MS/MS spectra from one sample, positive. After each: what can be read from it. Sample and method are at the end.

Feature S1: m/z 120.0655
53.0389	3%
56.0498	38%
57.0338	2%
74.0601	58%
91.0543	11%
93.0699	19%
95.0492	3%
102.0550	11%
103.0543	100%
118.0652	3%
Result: Likely formula C4H9NO3 ([M+H]+, ion C4H10NO3+). Eluted at 0.2 min.

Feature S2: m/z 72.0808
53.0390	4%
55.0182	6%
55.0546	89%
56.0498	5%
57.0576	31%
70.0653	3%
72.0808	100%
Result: The ion is C4H10N+. May be an in-source fragment. Eluted at 0.2 min.
Peak assignments: 72.0808: C4H10N+ (precursor) | 56.0498: C3H6N+ (loss of CH4) | 55.0546: C4H7+ (loss of NH3)

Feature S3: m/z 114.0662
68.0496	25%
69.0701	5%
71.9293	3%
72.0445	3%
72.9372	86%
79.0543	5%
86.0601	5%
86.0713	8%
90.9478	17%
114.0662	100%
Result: Tentative composition C4H8N3O+. Eluted at 0.2 min.

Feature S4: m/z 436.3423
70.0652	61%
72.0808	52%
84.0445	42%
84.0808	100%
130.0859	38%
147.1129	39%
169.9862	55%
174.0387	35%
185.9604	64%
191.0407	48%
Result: The ion is C26H46NO4+. This scan alone may not settle the call. Eluted at 0.2 min.

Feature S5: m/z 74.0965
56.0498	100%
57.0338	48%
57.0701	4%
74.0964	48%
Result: Tentative composition C4H12N+. Eluted at 0.2 min.

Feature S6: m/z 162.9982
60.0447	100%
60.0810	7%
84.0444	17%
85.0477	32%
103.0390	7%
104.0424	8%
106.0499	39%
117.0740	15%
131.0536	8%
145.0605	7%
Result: No confident formula. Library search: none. Eluted at 0.2 min.

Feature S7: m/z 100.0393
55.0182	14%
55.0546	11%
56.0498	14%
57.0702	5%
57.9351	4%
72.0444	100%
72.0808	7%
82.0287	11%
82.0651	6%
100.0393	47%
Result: Tentatively Succinimide, O=C1CCC(=O)N1 (C4H5NO2, [M+H]+). Eluted at 0.2 min.
Chance of each structure for C4H5NO2 [M+H]+: Succinimide, O=C1CCC(=O)N1 0.56 | 5-iminooxolan-2-one, N=C1CCC(=O)O1 0.12 | not listed 0.32
Peak assignments: 100.0393: C4H6NO2+ (precursor) | 82.0287: C4H4NO+ (loss of H2O) | 72.0444: C3H6NO+ (loss of CO) | 56.0498: C3H6N+ (loss of CO2) | 55.0182: C3H3O+ (loss of CH3NO)

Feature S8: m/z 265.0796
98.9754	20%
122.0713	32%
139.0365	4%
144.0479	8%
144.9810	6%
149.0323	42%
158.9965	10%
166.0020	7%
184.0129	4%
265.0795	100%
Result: [M+Na]+ of C10H14N2O5; a weak lead is Thymidine, Cc1cn(C2CC(O)C(CO)O2)c(=O)[nH]c1=O or something close to it. Eluted at 0.3 min.

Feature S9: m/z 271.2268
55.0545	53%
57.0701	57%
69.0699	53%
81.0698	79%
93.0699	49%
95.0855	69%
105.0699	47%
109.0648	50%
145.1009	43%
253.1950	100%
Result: Low-mass fragments fit 95.0855 C7H11+, 81.0698 C6H9+, 69.0699 C5H9+, 57.0701 C4H9+, 55.0545 C4H7+. No confident formula. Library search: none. Eluted at 0.2 min.

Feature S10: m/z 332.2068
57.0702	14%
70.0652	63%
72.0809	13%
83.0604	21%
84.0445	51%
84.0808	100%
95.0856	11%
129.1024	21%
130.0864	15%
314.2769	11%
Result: Tentative composition C16H30NO6+. This spectrum alone may not be enough to confirm it. Eluted at 0.2 min.
Peak assignments: 95.0856: C7H11+ | 57.0702: C4H9+

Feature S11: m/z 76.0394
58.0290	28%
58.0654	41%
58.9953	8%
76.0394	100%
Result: Likely formula C2H5NO2 ([M+H]+, ion C2H6NO2+). Eluted at 0.2 min.

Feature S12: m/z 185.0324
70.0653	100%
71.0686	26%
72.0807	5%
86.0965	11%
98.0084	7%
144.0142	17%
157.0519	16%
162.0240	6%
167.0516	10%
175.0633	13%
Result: No confident formula. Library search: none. Eluted at 0.3 min.

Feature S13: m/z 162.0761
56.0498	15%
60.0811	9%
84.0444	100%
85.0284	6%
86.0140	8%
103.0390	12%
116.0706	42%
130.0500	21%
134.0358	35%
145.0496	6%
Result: Likely Glutamic acid gamma methyl ester, COC(=O)CCC(N)C(=O)O (C6H11NO4, [M+H]+). Eluted at 0.3 min.
Chance of each structure for C6H11NO4 [M+H]+: Glutamic acid gamma methyl ester, COC(=O)CCC(N)C(=O)O 0.84 | not listed 0.16
Peak assignments: 145.0496: C6H9O4+ (loss of NH3) | 130.0500: C5H8NO3+ (loss of CH4O) | 116.0706: C5H10NO2+ (loss of CH2O2) | 103.0390: C4H7O3+ (loss of C2H5NO) | 85.0284: C4H5O2+ (loss of C2H7NO2) | 84.0444: C4H6NO+ (loss of C2H6O3) | 60.0811: C3H10N+ | 56.0498: C3H6N+

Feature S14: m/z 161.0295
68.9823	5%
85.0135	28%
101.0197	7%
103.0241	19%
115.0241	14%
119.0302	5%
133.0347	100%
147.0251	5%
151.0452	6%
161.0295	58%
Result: Likely magnesium adduct ion: MgC4H9O5+. Eluted at 0.3 min.

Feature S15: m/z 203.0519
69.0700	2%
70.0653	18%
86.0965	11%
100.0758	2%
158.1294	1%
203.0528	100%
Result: No confident formula. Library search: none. Eluted at 0.2 min.

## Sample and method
Organism or sample type: Mus musculus
Mass spectrometer: Q Exactive
Run details: treatment: Trypanosoma cruzi infection; time: 89 days post infection; material: small intestine contents; method: C8 reverse phase, positive mode, Q Exactive ddMS2
Project: Mice GIMap Small-Intestine Positive
